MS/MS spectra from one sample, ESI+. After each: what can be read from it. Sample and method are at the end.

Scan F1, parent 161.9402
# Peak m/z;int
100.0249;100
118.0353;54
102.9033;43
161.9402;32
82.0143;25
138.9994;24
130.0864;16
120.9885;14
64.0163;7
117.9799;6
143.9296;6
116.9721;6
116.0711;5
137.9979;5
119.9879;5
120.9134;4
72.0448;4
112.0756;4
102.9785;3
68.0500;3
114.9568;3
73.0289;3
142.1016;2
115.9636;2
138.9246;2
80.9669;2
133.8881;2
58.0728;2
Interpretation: Unassigned. Observed at 0.8 min.

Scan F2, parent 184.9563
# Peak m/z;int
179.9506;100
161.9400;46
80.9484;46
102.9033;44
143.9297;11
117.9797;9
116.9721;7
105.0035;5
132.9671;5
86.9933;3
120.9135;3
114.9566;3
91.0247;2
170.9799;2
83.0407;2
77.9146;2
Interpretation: Likely inorganic or metal-containing ion. Observed at 0.8 min.

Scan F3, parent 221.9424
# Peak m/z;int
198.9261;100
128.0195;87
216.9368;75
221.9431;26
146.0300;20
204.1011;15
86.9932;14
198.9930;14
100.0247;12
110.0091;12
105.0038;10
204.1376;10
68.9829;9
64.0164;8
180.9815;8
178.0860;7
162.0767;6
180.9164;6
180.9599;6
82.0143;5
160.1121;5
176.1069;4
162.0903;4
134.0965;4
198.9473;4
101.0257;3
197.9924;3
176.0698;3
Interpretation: Likely metal adduct ion. Observed at 0.9 min.

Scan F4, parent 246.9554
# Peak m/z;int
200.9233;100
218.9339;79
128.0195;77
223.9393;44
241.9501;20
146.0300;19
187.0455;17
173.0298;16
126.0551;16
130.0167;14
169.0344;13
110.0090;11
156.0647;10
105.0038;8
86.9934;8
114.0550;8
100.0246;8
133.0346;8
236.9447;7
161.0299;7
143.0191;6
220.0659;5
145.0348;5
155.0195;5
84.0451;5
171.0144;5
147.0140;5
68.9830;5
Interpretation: Likely inorganic or metal-containing ion. A better scan would help confirm this. Observed at 0.9 min.

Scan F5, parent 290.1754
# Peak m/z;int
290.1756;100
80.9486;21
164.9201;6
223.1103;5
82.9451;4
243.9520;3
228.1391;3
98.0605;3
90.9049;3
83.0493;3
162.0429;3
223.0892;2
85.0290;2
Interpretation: Ion formula probably C17H24NO3+. This ion alone may not settle the call. Observed at 0.9 min.

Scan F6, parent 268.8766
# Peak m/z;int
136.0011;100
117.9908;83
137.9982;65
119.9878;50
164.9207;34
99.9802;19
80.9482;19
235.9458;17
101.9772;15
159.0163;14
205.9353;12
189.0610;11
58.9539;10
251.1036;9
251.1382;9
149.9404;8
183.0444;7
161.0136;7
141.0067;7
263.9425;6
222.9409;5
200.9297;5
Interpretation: Likely inorganic or metal-containing ion. Observed at 1.0 min.

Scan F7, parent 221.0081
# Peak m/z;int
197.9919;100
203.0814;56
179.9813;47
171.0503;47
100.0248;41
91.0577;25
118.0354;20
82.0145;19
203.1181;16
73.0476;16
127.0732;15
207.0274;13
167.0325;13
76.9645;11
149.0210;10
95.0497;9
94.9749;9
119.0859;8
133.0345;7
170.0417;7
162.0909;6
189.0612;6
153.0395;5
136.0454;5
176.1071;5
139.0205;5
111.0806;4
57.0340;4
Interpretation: No confident match or formula. Observed at 1.1 min.

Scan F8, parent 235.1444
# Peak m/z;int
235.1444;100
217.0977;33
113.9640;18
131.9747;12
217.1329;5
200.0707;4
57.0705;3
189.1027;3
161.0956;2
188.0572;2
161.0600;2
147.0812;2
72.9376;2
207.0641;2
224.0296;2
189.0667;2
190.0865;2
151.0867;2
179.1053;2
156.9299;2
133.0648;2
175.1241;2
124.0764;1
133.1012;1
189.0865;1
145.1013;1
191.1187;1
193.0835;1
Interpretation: Ion formula probably C13H19N2O2+. This ion alone may not settle the call. Observed at 1.6 min.

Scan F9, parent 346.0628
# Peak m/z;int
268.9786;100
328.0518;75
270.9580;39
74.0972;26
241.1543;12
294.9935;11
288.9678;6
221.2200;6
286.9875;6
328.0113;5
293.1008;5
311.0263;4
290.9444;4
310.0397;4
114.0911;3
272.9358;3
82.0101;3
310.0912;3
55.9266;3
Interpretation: Likely metal adduct ion. Observed at 1.7 min.

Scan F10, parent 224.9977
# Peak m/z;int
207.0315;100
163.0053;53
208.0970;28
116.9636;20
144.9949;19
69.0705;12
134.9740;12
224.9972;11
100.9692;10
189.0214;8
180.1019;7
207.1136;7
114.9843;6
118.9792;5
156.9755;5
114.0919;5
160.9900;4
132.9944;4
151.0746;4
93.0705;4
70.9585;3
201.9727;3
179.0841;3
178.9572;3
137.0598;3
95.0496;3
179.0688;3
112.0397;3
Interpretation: Probably not a sample metabolite as such: iron adduct ion, FeC6H14O3Cl+. Observed at 1.7 min.

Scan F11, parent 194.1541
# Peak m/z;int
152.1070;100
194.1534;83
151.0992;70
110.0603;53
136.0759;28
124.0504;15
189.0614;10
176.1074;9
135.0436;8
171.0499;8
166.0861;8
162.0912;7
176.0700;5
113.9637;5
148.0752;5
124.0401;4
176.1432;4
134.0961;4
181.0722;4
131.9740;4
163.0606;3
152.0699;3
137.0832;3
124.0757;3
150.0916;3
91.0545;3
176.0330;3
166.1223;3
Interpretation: Assigned ions: 152.1070 C9H14NO+, 136.0759 C8H10NO+, 110.0603 C6H8NO+. C12H20NO+; most likely C12H19NO as [M+H]+. No structure assigned. Observed at 1.7 min.

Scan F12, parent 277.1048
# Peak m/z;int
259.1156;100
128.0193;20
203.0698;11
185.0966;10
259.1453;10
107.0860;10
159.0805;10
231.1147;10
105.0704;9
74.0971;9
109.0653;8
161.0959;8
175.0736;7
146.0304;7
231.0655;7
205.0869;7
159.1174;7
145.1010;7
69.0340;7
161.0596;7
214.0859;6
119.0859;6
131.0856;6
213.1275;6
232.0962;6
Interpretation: The ion is C10H22KO6+. This ion alone may not settle the call. Observed at 1.7 min.

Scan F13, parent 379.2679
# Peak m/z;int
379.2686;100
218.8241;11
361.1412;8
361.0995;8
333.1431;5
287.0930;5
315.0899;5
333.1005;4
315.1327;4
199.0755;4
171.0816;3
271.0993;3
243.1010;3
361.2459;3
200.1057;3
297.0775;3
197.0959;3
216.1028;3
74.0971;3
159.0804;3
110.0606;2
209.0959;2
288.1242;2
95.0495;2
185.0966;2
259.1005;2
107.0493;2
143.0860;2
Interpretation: The ion is C18H36N4NaO3+. This ion alone may not settle the call. Observed at 1.7 min.

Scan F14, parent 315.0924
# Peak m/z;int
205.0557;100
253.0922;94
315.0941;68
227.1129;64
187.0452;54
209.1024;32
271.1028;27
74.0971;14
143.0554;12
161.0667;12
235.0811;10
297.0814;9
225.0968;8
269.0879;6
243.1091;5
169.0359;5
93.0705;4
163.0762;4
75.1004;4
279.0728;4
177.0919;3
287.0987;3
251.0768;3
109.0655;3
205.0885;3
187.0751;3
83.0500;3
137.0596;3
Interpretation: Precursor loses CO2 to 271.1028. Small ions: 74.0971 C4H12N+. Observed at 1.8 min.

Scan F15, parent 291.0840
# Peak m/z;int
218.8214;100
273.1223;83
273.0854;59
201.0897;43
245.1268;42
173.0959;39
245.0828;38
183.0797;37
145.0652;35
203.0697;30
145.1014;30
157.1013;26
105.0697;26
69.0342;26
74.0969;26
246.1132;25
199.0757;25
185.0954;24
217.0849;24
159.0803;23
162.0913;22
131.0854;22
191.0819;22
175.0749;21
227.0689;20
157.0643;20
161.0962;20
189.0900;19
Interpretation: The ion is C13H16NaO6+. This ion alone may not settle the call. Observed at 1.9 min.

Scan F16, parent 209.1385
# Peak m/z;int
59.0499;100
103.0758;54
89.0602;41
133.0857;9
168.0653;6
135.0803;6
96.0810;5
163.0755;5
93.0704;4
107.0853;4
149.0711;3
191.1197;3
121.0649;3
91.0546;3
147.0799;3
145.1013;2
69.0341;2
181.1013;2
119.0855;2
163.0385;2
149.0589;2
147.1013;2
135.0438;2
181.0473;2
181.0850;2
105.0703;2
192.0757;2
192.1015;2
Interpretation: Fragments: 103.0758 C5H11O2+, 59.0499 C3H7O+. [M+H]+ of C9H20O5, probably COCCOCCOCCOCCO. Observed at 2.1 min.
Structure candidates for C9H20O5 [M+H]+, most likely first: COCCOCCOCCOCCO: 80%; something else: 20%

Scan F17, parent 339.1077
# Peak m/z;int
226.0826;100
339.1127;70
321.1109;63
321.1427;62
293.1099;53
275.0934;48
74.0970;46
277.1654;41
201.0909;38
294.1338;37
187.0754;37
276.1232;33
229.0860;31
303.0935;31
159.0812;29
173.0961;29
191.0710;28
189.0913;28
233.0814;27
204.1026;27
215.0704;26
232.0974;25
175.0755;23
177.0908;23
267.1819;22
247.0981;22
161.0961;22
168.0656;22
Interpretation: Assigned ions: 229.0860 C14H13O3+, 201.0909 C13H13O2+, 187.0754 C12H11O2+, 159.0812 C11H11O+. Ion formula probably C16H19O8+. Observed at 2.1 min.

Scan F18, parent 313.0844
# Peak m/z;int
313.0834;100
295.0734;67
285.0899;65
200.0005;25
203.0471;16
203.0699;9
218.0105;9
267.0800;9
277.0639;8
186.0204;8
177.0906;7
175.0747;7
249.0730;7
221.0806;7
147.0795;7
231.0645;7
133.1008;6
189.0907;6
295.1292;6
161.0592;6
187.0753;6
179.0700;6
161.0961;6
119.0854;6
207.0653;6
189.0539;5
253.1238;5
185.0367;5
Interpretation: Precursor loses H2O to 295.0734, CO to 285.0899, 2 H2O to 277.0639, CH2O2 to 267.0800. Observed at 2.2 min.

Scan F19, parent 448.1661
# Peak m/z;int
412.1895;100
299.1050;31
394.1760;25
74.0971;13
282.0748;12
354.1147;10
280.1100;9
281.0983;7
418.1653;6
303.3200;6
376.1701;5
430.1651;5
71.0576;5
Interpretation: Precursor loses HCl to 412.1895. Small ions: 74.0971 C4H12N+. Observed at 2.3 min.

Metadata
Source given for the study: environmental samples
Instrument: Q Exactive
Material: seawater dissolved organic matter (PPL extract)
Setting: shipboard incubation experiment
Method: LC-MS/MS positive mode, Q Exactive
Data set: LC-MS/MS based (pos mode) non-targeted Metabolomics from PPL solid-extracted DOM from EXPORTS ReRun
Tags: dom, EXPORTS, Marine Metabolomics
